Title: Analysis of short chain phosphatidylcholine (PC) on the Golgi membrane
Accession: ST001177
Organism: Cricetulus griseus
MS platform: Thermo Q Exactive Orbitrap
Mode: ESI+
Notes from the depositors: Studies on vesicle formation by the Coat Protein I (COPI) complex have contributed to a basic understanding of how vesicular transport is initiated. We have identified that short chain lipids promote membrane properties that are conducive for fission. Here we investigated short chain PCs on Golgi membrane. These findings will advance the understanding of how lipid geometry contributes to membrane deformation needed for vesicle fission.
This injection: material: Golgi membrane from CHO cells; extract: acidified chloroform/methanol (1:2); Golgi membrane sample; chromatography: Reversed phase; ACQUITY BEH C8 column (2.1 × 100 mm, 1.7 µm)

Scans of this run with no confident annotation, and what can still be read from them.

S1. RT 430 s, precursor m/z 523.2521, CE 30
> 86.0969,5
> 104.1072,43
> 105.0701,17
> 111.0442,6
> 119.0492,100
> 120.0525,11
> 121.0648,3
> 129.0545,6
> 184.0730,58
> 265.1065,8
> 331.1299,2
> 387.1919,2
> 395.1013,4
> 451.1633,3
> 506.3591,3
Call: Low-mass fragments fit 129.0545 C6H9O3+, 111.0442 C6H7O2+, 105.0701 C8H9+, 104.1072 C5H14NO+, 86.0969 C5H12N+. Often a marker: 104.1072 (choline); isomers are possible.

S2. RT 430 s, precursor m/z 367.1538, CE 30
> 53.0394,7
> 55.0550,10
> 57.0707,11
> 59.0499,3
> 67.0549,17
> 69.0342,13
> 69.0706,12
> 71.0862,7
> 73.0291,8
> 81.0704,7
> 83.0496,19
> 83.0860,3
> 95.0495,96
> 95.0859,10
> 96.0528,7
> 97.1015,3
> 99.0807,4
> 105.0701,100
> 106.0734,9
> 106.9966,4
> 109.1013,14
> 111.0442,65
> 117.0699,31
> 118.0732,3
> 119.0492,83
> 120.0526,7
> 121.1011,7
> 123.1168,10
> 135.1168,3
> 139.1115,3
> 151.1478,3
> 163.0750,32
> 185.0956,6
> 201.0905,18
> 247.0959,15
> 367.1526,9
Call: Tentative composition C22H23O5+. (p = 0.63).
Annotated peaks: 53.0394: C4H5+; 55.0550: C4H7+; 57.0707: C4H9+; 67.0549: C5H7+; 69.0342: C4H5O+; 69.0706: C5H9+; 71.0862: C5H11+; 73.0291: C3H5O2+; 81.0704: C6H9+; 83.0496: C5H7O+; 95.0495: C6H7O+; 95.0859: C7H11+; 105.0701: C8H9+; 109.1013: C8H13+; 111.0442: C6H7O2+; 117.0699: C9H9+; 119.0492: C8H7O+; 121.1011: C9H13+; 163.0750: C10H11O2+; 185.0956: C13H13O+ loss of C9H10O4; 201.0905: C13H13O2+ loss of C9H10O3; 367.1526: C22H23O5+ precursor

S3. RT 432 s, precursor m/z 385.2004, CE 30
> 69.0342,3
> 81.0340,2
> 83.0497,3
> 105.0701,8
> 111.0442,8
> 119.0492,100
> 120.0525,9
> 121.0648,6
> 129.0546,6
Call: Tentative composition C18H34NaO5S+. This ion alone may not settle the call. (p = 0.55) The spectrum may be mixed.
Annotated peaks: 105.0701: C8H9+; 111.0442: C6H7O2+; 119.0492: C8H7O+; 121.0648: C8H9O+; 129.0546: C6H9O3+

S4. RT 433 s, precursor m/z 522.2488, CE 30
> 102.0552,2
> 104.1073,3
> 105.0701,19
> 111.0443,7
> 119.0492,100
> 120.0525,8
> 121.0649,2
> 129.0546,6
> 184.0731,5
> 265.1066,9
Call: Candidate ion formulas, none certain: C30H36NO7+ (score 0.85, explains 87%). Under C30H36NO7+: main product ions: 265.1066 C14H17O5+, 129.0546 C6H9O3+, 119.0492 C8H7O+, 111.0443 C6H7O2+, 105.0701 C8H9+.

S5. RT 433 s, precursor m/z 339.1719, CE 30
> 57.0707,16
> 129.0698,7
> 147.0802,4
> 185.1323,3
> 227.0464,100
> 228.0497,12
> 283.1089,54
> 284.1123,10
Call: Precursor loses C4H8 to 283.1089. Low-mass fragments fit 129.0698 C10H9+. Candidate ion formulas, none certain: C18H28O4P+ (score 0.26, explains 71%).

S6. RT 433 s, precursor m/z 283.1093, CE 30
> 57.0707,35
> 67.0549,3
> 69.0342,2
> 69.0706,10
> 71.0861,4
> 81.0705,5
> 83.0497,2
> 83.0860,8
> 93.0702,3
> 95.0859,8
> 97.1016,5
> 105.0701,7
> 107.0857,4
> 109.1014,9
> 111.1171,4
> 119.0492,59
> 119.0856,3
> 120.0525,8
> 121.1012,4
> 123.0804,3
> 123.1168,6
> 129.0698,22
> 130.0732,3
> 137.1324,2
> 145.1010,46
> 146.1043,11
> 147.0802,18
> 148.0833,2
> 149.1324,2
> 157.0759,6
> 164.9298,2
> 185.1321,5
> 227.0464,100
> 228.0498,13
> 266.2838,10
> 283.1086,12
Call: Precursor loses C4H8 to 227.0464. Candidate ion formulas, none certain: C14H20O4P+ (score 0.59, explains 70%). The first would be C14H19O4P as [M+H]+. Under C14H20O4P+: assigned ions: 227.0464 C10H12O4P+, 185.1321 C14H17+, 147.0802 C10H11O+, 145.1010 C11H13+, 129.0698 C10H9+, 121.1012 C9H13+, 119.0492 C8H7O+, 111.1171 C8H15+, 109.1014 C8H13+, 105.0701 C8H9+, 97.1016 C7H13+, 95.0859 C7H11+, 83.0860 C6H11+, 81.0705 C6H9+, 69.0706 C5H9+, 57.0707 C4H9+.

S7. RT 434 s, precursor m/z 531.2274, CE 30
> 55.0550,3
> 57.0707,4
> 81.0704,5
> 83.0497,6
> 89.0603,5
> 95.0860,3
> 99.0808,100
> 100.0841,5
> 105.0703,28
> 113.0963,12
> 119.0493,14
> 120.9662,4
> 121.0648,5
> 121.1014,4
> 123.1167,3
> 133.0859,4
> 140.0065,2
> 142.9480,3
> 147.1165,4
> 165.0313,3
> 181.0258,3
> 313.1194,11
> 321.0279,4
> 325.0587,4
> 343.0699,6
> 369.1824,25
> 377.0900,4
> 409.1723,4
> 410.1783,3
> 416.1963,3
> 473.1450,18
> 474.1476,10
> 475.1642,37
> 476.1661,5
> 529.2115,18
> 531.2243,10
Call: Low-mass fragments fit 113.0963 C7H13O+, 105.0703 C8H9+, 99.0808 C6H11O+, 83.0497 C5H7O+, 81.0704 C6H9+.

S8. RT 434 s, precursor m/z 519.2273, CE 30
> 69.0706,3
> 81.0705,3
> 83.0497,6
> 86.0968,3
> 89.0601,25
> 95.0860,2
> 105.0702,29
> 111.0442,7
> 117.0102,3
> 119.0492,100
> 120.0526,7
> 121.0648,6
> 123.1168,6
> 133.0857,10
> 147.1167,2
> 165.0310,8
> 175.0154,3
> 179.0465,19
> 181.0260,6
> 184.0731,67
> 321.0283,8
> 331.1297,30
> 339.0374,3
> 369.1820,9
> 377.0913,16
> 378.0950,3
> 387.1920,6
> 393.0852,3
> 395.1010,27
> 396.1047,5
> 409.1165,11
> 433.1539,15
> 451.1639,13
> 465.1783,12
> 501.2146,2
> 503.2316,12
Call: Low-mass fragments fit 121.0648 C8H9O+, 111.0442 C6H7O2+, 105.0702 C8H9+, 89.0601 C4H9O2+, 83.0497 C5H7O+. Often a marker: 89.0601 (polyethylene glycol unit); isomers are possible.

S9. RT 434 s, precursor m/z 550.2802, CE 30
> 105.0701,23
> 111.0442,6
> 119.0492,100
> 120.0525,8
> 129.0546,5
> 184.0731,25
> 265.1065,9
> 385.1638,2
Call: Low-mass fragments fit 111.0442 C6H7O2+, 105.0701 C8H9+.

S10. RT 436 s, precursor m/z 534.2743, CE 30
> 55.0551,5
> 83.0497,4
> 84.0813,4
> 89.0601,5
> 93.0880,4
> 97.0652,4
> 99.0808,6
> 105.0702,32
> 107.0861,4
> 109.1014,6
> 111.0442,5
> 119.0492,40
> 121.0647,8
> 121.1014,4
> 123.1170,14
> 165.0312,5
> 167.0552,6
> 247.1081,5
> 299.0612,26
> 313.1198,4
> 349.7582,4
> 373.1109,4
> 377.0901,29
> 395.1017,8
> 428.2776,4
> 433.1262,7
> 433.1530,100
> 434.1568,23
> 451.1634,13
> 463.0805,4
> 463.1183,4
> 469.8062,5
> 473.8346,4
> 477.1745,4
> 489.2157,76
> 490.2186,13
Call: Low-mass fragments fit 121.0647 C8H9O+, 109.1014 C8H13+, 105.0702 C8H9+, 99.0808 C6H11O+.

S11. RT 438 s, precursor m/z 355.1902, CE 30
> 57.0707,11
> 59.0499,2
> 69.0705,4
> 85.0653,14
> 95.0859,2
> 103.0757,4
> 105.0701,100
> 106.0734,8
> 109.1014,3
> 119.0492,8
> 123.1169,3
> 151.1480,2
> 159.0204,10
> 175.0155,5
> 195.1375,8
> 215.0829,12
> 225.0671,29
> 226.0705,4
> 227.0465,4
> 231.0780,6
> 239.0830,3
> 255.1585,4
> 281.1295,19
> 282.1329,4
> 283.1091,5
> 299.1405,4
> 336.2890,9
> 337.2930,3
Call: Tentative composition C22H27O4+. (p = 0.60) The spectrum may be mixed.
Annotated peaks: 57.0707: C4H9+; 69.0705: C5H9+; 85.0653: C5H9O+; 103.0757: C5H11O2+; 105.0701: C8H9+; 119.0492: C8H7O+; 195.1375: C12H19O2+ loss of C10H8O2

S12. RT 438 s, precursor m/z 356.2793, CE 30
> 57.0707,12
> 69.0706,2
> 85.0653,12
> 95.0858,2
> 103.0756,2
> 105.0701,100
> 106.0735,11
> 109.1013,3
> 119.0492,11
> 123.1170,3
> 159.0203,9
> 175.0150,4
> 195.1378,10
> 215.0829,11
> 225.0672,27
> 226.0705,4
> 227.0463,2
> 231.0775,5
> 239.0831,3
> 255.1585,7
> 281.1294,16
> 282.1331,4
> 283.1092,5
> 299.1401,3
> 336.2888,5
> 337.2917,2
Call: Ion C20H38NO4+, likely [M+NH4]+ of C20H34O4; structure open. (p = 0.82).
Annotated peaks: 57.0707: C4H9+; 85.0653: C5H9O+; 105.0701: C8H9+; 119.0492: C8H7O+; 195.1378: C12H19O2+ loss of C8H19NO2

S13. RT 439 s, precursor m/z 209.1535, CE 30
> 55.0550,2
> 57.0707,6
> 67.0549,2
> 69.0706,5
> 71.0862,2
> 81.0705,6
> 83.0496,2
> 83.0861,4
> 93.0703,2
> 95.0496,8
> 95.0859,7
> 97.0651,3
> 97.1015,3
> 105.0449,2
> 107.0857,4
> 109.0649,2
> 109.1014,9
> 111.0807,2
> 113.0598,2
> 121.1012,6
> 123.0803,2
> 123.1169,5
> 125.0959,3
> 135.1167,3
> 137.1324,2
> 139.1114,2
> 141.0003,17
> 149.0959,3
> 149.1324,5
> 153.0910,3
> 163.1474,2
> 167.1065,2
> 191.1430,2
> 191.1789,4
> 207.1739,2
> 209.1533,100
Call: Ion C13H21O2+, likely [M+H]+ of C13H20O2; structure open. (p = 0.85).
Annotated peaks: 55.0550: C4H7+ loss of C9H14O2; 57.0707: C4H9+ loss of C9H12O2; 67.0549: C5H7+ loss of C8H14O2; 69.0706: C5H9+ loss of C8H12O2; 71.0862: C5H11+ loss of C8H10O2; 81.0705: C6H9+ loss of C7H12O2; 83.0496: C5H7O+ loss of C8H14O; 83.0861: C6H11+ loss of C7H10O2; 93.0703: C7H9+ loss of C6H12O2; 95.0496: C6H7O+ loss of C7H14O; 95.0859: C7H11+ loss of C6H10O2; 97.0651: C6H9O+ loss of C7H12O; 97.1015: C7H13+ loss of C6H8O2; 107.0857: C8H11+ loss of C5H10O2; 109.0649: C7H9O+ loss of C6H12O; 109.1014: C8H13+ loss of C5H8O2; 111.0807: C7H11O+ loss of C6H10O; 113.0598: C6H9O2+ loss of C7H12; 121.1012: C9H13+ loss of C4H8O2; 123.0803: C8H11O+ loss of C5H10O; 125.0959: C8H13O+ loss of C5H8O; 135.1167: C10H15+ loss of C3H6O2; 137.1324: C10H17+ loss of C3H4O2; 139.1114: C9H15O+ loss of C4H6O; 149.0959: C10H13O+ loss of C3H8O; 149.1324: C11H17+ loss of C2H4O2; 153.0910: C9H13O2+ loss of C4H8; 167.1065: C10H15O2+ loss of C3H6; 191.1430: C13H19O+ loss of H2O; 209.1533: C13H21O2+ precursor

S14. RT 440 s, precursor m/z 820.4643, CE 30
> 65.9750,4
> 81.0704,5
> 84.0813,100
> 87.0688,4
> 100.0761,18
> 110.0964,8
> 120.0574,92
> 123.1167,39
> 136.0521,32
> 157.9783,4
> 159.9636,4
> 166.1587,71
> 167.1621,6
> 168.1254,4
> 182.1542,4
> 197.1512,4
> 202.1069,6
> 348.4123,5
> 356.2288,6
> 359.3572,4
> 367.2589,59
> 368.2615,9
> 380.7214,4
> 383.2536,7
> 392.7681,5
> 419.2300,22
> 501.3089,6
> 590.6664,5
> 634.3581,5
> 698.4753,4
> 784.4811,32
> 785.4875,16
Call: Low-mass fragments fit 110.0964 C7H12N+, 100.0761 C5H10NO+, 84.0813 C5H10N+, 81.0704 C6H9+. Often a marker: 84.0813 (lysine or pipecolate immonium); isomers are possible.

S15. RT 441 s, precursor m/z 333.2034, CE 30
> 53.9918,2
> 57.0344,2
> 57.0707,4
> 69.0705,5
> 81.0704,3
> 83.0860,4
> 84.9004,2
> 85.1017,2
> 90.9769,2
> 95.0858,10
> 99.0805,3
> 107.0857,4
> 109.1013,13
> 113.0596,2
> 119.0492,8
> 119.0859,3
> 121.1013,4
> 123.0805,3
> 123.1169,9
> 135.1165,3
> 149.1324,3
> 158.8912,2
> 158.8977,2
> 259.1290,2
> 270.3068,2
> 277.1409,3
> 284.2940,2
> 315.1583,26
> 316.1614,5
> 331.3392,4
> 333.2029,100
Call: Ion C18H30NaO4+, likely [M+Na]+ of C18H30O4; structure open. This ion alone may not settle the call. (p = 0.86).
Annotated peaks: 57.0344: C3H5O+; 57.0707: C4H9+; 69.0705: C5H9+; 81.0704: C6H9+; 83.0860: C6H11+; 85.1017: C6H13+; 95.0858: C7H11+; 99.0805: C6H11O+; 107.0857: C8H11+; 109.1013: C8H13+; 113.0596: C6H9O2+; 119.0492: C8H7O+; 119.0859: C9H11+; 121.1013: C9H13+; 123.0805: C8H11O+; 135.1165: C10H15+ loss of C8H15NaO4; 149.1324: C11H17+ loss of C7H13NaO4; 277.1409: C14H22NaO4+ loss of C4H8; 333.2029: C18H30NaO4+ precursor

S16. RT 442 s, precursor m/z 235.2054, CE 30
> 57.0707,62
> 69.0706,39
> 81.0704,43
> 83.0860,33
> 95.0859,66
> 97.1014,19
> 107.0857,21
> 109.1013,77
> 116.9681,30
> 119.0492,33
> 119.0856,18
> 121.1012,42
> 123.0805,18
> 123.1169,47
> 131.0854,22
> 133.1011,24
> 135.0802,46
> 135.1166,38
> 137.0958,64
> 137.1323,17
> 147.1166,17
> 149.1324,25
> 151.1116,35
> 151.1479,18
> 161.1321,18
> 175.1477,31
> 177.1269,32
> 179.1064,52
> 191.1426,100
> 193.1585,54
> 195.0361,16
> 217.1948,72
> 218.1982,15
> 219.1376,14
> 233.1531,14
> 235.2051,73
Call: Ion C16H27O+, likely [M+H]+ of C16H26O; structure open. (p = 0.85).
Annotated peaks: 57.0707: C4H9+ loss of C12H18O; 69.0706: C5H9+ loss of C11H18O; 81.0704: C6H9+ loss of C10H18O; 83.0860: C6H11+ loss of C10H16O; 95.0859: C7H11+ loss of C9H16O; 97.1014: C7H13+ loss of C9H14O; 107.0857: C8H11+ loss of C8H16O; 109.1013: C8H13+ loss of C8H14O; 119.0856: C9H11+ loss of C7H16O; 121.1012: C9H13+ loss of C7H14O; 123.0805: C8H11O+ loss of C8H16; 133.1011: C10H13+ loss of C6H14O; 135.0802: C9H11O+ loss of C7H16; 135.1166: C10H15+ loss of C6H12O; 137.0958: C9H13O+ loss of C7H14; 137.1323: C10H17+ loss of C6H10O; 147.1166: C11H15+ loss of C5H12O; 149.1324: C11H17+ loss of C5H10O; 151.1116: C10H15O+ loss of C6H12; 151.1479: C11H19+ loss of C5H8O; 161.1321: C12H17+ loss of C4H10O; 175.1477: C13H19+ loss of C3H8O; 177.1269: C12H17O+ loss of C4H10; 191.1426: C13H19O+ loss of C3H8; 193.1585: C13H21O+ loss of C3H6; 217.1948: C16H25+ loss of H2O; 235.2051: C16H27O+ precursor
